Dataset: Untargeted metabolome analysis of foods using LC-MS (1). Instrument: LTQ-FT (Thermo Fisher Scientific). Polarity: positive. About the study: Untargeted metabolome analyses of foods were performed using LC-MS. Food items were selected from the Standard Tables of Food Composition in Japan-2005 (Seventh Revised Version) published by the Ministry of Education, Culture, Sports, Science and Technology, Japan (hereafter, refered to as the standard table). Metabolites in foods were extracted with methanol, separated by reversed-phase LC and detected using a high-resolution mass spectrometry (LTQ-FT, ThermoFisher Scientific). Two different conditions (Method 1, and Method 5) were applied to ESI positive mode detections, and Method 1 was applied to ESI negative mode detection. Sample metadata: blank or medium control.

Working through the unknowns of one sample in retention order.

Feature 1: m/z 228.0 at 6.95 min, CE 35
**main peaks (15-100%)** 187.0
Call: Likely inorganic or metal-containing ion. Estimated probability 0.65.

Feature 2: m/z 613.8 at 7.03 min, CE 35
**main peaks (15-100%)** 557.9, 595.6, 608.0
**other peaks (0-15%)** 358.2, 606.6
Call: Likely inorganic or metal-containing ion. Estimated probability 0.65. The spectrum may be mixed.

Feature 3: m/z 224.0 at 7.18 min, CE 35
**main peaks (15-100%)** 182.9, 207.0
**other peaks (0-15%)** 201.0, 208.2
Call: Likely inorganic or metal-containing ion. This scan alone may not settle the call. Estimated probability 0.78. The spectrum may be mixed.

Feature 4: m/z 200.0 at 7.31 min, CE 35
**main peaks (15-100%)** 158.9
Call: Likely inorganic or metal-containing ion. Estimated probability 0.65.

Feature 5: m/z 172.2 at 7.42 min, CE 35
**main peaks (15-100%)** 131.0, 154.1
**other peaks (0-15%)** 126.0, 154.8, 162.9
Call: Tentative composition C10H22NO+.

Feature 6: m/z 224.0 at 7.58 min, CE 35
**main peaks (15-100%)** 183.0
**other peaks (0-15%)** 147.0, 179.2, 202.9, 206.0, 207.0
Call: Likely inorganic or metal-containing ion. Estimated probability 0.65.

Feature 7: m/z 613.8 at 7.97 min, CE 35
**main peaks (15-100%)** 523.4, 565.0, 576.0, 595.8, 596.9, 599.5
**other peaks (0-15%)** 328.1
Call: Likely inorganic or metal-containing ion. Estimated probability 0.65. The spectrum may be mixed.

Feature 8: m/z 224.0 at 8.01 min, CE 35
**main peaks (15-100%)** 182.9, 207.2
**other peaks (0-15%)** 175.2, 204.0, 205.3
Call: Likely inorganic or metal-containing ion. This scan alone may not settle the call. Estimated probability 0.78.

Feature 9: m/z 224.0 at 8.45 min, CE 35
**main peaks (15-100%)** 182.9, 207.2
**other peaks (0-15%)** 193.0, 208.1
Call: Likely inorganic or metal-containing ion. Estimated probability 0.80. The spectrum may be mixed.

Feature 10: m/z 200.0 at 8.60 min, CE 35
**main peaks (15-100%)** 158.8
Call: Likely inorganic or metal-containing ion. This scan alone may not settle the call. Estimated probability 0.78. The spectrum may be mixed.

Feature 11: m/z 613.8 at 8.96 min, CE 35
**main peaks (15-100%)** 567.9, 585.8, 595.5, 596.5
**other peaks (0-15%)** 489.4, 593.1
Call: Likely inorganic or metal-containing ion. Estimated probability 0.65.

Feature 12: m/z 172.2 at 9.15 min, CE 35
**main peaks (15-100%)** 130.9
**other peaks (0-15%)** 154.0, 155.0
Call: Tentative composition C10H22NO+. The spectrum may be mixed.

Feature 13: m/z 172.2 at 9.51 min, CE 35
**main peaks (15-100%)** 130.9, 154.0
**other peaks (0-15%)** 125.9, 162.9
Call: Tentative composition C10H22NO+. The spectrum may be mixed.

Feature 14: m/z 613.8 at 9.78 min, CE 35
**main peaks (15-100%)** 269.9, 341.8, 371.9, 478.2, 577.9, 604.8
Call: Likely inorganic or metal-containing ion. Estimated probability 0.65. The spectrum may be mixed.

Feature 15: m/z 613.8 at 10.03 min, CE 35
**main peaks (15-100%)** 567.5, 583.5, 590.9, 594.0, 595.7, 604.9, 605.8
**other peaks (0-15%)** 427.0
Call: Likely inorganic or metal-containing ion. Estimated probability 0.65. The spectrum may be mixed.
